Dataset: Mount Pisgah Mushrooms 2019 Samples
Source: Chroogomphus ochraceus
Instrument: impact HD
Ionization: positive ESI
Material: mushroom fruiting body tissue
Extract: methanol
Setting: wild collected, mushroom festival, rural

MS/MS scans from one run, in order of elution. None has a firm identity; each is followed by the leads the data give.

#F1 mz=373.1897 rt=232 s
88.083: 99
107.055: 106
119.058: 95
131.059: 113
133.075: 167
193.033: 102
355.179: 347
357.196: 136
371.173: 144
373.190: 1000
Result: Neutral losses: H2O to 355.179.

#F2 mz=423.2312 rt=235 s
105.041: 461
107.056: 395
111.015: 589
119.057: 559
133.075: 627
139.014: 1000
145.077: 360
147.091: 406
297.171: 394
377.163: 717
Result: Small ions: 147.091 C9H11N2+, 139.014 C5H3N2O3+.

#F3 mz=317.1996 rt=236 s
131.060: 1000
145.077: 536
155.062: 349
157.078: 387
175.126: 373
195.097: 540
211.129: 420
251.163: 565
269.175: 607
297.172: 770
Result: Small ions: 131.060 C8H7N2+.

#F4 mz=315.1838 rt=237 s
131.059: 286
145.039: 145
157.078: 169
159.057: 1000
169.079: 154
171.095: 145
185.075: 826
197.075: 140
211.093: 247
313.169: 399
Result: Not annotated.

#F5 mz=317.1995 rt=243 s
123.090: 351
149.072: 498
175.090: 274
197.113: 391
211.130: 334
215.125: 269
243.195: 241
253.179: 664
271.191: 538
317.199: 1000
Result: No confident match or formula.

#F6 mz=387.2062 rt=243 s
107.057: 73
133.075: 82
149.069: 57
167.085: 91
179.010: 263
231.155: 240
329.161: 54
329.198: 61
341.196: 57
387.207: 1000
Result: Small ions: 133.075 C8H9N2+.

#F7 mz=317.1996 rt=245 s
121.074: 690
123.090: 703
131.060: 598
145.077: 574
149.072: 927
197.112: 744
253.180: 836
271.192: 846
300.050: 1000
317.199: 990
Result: Small ions: 131.060 C8H7N2+.

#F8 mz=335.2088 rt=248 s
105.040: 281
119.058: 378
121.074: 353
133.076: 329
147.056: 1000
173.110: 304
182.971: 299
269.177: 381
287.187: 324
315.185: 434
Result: Small ions: 133.076 C8H9N2+.

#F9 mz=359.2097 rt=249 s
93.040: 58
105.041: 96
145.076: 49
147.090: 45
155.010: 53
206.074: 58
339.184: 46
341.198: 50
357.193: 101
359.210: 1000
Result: Neutral losses: H2O to 341.198. Small ions: 145.076 C9H9N2+.

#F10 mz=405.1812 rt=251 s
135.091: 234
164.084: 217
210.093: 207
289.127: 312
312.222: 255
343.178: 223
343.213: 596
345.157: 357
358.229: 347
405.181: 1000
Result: Unknown.

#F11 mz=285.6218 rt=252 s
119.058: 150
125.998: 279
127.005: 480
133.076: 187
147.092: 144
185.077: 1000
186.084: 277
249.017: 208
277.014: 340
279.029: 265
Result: No annotation.

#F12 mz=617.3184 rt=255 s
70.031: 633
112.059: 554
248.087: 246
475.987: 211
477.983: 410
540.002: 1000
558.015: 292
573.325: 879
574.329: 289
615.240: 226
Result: Neutral losses: CO2 to 573.325.

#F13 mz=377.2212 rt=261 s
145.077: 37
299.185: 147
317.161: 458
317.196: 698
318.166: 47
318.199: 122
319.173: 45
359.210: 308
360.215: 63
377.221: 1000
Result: Neutral losses: H2O to 359.210.

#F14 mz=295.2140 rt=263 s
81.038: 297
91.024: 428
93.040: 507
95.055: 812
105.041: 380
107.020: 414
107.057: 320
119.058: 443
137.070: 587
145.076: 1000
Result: Small ions: 145.076 C9H9N2+.

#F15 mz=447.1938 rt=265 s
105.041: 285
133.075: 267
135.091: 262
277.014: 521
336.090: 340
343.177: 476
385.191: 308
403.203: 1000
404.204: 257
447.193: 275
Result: Tentative composition C26H27N2O5+. A better scan would help confirm this.
Structure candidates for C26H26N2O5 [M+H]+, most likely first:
COc1cc(OC)cc(-c2ccc3c(c2)NC(=O)C3=Cc2[nH]c(C)c(CCC(=O)O)c2C)c1 (19%)
something else (81%)
Peak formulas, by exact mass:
133.075 = C8H9N2+
385.191 = C25H25N2O2+ (loss of CH2O3)
403.203 = C25H27N2O3+ (loss of CO2)
447.193 = C26H27N2O5+ precursor

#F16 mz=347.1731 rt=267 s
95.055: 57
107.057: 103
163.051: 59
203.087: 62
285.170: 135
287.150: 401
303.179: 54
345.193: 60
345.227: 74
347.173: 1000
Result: Unassigned.

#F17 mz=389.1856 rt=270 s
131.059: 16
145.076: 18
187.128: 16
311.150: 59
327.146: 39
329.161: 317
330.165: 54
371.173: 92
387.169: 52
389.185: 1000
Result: Neutral losses: H2O to 371.173. Small ions: 145.076 C9H9N2+.

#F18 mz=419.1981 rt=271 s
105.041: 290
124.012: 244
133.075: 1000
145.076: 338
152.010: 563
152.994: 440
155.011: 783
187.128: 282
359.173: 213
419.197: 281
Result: Small ions: 145.076 C9H9N2+, 133.075 C8H9N2+.

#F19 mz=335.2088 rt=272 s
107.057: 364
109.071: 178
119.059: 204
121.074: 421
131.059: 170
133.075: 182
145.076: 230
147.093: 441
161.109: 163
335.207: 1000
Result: Small ions: 145.076 C9H9N2+. Ranked ion formulas (unconfirmed): C17H27N4O3+ (50% of fragment height).

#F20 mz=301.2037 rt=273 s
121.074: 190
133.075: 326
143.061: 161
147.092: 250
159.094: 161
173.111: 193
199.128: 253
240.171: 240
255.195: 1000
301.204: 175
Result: Small ions: 143.061 C9H7N2+.

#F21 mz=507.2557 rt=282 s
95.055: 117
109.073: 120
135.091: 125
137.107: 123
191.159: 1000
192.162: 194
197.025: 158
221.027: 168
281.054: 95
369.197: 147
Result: Small ions: 137.107 C8H13N2+.

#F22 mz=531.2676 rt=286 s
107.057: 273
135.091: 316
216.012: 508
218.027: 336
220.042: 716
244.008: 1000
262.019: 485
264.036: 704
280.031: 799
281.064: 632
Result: Unassigned.

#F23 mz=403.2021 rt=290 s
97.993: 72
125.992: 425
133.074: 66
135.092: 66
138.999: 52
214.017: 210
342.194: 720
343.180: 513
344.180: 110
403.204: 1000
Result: Neutral losses: C2H4O2 to 343.180.

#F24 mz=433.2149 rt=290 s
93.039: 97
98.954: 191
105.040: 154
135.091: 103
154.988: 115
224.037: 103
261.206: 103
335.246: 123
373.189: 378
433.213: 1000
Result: Unassigned.

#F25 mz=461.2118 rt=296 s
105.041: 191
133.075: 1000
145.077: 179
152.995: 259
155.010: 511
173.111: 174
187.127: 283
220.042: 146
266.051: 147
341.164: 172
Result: Small ions: 133.075 C8H9N2+.

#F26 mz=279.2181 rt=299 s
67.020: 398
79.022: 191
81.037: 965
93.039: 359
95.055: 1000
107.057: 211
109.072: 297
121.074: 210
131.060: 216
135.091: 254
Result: Not annotated.

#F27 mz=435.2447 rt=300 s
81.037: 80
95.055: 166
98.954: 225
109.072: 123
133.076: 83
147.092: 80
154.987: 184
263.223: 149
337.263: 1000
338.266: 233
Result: Small ions: 147.092 C9H11N2+, 133.076 C8H9N2+.

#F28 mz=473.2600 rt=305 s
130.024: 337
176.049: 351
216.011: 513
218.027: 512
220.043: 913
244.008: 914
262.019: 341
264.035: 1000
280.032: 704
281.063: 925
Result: No annotation.

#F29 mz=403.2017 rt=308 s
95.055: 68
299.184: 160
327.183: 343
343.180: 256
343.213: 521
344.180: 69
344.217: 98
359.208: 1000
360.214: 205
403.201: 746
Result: Tentative composition C25H27N2O3+. A better scan would help confirm this.

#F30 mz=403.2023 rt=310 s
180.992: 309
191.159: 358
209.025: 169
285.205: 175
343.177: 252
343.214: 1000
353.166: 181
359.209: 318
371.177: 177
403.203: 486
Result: Tentative composition C25H27N2O3+. A better scan would help confirm this.
